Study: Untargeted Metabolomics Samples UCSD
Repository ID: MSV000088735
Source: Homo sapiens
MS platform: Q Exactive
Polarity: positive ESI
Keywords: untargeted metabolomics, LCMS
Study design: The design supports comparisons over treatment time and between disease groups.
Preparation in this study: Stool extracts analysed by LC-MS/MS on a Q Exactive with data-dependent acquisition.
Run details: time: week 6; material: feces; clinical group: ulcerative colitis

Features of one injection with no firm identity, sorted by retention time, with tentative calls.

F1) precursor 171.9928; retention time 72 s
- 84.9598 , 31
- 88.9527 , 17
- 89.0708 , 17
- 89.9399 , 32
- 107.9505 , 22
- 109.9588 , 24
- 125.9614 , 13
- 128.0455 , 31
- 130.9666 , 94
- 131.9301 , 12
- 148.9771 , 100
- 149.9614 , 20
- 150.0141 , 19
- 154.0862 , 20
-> Likely inorganic or metal-containing ion.

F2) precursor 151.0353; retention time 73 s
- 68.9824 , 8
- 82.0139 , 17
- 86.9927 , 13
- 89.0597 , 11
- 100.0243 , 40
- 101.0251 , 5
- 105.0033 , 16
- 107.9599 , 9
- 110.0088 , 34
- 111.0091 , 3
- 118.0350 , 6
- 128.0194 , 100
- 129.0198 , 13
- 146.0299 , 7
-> Probably not a sample metabolite as such: magnesium adduct ion, MgC5H7N2O2+.

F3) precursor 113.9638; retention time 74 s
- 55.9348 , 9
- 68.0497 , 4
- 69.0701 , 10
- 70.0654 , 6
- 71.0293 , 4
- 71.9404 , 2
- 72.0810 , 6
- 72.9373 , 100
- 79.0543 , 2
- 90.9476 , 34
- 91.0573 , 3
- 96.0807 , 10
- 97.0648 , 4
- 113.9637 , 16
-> Probably not a sample metabolite as such: iron adduct ion, FeC2H4NO+.
